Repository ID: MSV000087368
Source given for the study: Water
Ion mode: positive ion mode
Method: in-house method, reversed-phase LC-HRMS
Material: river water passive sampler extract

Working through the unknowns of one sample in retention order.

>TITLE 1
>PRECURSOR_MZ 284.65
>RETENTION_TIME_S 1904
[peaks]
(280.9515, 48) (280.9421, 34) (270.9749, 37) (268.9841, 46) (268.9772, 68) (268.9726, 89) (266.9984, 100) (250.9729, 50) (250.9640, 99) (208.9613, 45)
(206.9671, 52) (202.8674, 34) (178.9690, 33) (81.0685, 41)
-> Reads as inorganic or metal-containing ion. Estimated probability 0.80.

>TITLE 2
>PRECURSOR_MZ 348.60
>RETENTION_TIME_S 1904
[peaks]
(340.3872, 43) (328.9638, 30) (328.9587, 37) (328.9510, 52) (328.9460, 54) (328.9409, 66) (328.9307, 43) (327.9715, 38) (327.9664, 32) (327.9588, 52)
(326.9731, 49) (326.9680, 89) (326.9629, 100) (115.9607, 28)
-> No confident formula. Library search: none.

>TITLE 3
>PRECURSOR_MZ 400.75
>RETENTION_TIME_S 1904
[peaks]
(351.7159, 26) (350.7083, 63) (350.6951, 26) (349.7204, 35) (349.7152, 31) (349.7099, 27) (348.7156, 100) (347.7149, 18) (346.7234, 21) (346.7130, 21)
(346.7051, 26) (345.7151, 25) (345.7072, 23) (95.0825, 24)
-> Reads as inorganic or metal-containing ion. Estimated probability 0.65.

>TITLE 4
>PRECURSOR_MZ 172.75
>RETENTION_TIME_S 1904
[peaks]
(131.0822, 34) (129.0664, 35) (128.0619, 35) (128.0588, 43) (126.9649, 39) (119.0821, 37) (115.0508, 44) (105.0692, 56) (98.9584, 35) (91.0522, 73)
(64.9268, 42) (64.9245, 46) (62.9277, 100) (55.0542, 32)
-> No confident formula. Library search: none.

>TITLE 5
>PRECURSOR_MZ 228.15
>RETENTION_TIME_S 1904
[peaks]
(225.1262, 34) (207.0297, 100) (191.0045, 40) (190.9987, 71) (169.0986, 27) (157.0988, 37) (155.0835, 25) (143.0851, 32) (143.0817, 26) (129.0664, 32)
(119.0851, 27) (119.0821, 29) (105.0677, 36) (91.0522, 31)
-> No confident formula. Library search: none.

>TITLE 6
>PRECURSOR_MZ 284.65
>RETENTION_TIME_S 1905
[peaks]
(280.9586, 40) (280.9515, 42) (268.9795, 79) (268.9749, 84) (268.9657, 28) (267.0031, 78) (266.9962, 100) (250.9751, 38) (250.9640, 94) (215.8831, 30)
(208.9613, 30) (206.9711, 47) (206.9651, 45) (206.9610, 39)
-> Reads as inorganic or metal-containing ion. This scan alone may not settle the call. Estimated probability 0.78.

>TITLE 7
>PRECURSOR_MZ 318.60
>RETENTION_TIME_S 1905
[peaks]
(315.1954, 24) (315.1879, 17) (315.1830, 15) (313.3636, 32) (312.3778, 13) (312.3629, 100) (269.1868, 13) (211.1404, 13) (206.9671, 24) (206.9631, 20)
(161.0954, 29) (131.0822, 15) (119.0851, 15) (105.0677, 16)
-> No confident formula. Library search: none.

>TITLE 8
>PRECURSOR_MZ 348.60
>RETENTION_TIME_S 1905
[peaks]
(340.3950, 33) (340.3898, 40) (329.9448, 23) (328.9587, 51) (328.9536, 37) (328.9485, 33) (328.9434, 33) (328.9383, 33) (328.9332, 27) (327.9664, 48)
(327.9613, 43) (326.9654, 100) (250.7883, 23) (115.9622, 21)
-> No confident formula. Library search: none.

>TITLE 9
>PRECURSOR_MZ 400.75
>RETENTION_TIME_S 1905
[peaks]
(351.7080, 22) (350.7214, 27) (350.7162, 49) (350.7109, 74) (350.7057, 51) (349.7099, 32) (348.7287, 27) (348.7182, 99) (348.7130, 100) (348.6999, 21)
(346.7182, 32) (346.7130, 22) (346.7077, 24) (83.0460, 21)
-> Reads as inorganic or metal-containing ion. Estimated probability 0.65.

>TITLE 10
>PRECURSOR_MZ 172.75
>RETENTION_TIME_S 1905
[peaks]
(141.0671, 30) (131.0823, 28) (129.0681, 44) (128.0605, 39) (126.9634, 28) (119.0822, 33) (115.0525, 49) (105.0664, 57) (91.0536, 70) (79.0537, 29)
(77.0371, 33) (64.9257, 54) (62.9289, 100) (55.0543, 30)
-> No confident formula. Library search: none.

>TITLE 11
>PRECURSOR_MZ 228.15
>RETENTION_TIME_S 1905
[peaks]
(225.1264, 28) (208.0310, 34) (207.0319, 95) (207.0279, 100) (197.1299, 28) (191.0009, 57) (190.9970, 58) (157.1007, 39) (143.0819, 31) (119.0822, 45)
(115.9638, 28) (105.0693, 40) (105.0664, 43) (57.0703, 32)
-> Small ions: 57.0703 C4H9+. No confident formula. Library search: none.

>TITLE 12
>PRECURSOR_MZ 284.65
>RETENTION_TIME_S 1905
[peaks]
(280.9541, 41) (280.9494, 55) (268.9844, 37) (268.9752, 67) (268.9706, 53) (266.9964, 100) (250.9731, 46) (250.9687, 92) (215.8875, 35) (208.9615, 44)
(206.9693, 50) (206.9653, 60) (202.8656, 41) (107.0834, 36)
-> Reads as inorganic or metal-containing ion. Estimated probability 0.80.

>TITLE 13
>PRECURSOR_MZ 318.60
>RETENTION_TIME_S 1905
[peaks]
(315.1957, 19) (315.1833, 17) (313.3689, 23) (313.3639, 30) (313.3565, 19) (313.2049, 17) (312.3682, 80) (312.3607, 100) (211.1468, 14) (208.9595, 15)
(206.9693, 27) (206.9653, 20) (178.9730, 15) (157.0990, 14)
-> No confident formula. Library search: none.

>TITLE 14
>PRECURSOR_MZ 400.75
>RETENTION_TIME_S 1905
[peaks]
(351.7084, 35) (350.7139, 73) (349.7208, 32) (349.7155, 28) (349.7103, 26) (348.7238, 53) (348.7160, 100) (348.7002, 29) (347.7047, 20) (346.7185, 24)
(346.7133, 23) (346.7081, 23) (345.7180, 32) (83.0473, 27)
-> Reads as inorganic or metal-containing ion. Estimated probability 0.65.

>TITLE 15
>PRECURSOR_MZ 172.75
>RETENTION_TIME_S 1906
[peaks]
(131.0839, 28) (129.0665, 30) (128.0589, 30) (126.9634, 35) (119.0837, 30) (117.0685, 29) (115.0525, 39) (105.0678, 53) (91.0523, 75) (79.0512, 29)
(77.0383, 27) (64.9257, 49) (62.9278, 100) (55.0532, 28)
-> No confident formula. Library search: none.

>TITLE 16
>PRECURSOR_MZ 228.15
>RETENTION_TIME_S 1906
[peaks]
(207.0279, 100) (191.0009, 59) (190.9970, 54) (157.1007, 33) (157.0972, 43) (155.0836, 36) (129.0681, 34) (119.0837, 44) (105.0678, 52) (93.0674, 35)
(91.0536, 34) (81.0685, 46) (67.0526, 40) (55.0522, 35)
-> No confident formula. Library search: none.

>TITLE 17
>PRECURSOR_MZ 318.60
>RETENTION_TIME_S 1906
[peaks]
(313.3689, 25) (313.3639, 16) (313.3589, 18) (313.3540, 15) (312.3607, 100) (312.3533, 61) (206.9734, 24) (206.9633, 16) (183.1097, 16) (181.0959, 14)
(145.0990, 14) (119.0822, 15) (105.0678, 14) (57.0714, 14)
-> No confident formula. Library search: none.

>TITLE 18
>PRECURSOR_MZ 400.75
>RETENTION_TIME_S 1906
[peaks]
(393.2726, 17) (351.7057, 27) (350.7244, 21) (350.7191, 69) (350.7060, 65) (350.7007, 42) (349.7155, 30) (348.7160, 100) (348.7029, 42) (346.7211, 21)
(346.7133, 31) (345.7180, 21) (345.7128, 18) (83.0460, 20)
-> Reads as inorganic or metal-containing ion. Estimated probability 0.65.

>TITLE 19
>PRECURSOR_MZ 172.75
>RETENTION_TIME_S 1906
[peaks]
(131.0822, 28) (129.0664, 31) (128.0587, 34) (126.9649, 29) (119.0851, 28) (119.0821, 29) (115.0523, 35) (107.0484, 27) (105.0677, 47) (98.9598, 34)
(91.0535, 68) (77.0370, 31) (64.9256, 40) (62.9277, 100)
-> No confident formula. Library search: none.

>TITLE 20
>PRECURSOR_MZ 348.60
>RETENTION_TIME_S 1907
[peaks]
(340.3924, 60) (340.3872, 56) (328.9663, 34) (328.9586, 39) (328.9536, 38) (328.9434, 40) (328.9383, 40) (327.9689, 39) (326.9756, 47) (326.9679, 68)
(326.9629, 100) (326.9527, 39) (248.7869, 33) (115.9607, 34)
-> No confident formula. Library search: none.

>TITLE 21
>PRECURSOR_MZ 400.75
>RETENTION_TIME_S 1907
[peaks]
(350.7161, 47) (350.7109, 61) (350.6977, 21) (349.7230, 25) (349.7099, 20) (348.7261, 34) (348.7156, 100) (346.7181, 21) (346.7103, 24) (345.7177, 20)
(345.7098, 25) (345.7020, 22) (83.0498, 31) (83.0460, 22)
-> Reads as inorganic or metal-containing ion. Estimated probability 0.65.

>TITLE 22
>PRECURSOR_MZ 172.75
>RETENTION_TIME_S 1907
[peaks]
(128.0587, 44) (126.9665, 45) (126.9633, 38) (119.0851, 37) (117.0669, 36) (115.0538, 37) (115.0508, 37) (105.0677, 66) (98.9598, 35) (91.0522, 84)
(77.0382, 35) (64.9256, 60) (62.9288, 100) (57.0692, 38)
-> No confident formula. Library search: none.

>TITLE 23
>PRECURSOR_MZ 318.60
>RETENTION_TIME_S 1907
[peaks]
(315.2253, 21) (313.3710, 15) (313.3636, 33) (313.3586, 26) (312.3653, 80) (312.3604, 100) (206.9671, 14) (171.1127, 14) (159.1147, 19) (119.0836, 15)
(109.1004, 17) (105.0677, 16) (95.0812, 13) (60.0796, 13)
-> No confident formula. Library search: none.

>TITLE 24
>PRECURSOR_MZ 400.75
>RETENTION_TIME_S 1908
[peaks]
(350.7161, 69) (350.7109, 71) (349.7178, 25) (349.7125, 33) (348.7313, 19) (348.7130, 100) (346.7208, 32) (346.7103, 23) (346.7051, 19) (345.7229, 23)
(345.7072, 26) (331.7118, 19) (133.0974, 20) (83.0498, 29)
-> Reads as inorganic or metal-containing ion. This scan alone may not settle the call. Estimated probability 0.78.

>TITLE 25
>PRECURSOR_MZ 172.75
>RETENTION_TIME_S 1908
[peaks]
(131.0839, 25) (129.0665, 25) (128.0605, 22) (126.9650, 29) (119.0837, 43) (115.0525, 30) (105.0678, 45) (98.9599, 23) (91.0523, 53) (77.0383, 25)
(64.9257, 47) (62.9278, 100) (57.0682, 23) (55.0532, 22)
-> No confident formula. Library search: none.

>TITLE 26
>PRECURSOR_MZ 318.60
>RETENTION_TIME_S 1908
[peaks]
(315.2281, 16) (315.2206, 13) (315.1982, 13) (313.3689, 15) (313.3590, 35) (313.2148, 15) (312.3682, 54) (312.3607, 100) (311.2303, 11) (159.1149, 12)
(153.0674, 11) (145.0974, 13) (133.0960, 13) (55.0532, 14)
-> No confident formula. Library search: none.

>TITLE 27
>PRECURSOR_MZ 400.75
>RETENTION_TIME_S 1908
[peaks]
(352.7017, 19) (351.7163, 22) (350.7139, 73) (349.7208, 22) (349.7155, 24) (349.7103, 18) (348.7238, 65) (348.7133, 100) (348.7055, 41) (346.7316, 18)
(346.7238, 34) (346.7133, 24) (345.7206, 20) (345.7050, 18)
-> Reads as inorganic or metal-containing ion. This scan alone may not settle the call. Estimated probability 0.78.

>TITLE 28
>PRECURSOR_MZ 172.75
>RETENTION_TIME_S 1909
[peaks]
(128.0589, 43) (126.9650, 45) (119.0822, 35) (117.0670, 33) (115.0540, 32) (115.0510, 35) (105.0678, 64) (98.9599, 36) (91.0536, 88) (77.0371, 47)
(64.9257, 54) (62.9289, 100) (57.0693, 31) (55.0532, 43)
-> No confident formula. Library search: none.

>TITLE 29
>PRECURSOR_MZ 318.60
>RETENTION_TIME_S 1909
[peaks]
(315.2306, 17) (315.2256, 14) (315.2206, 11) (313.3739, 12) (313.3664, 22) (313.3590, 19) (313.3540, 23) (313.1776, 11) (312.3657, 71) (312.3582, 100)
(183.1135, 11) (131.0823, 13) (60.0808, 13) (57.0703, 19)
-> Small ions: 60.0808 C3H10N+, 57.0703 C4H9+. No confident formula. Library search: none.
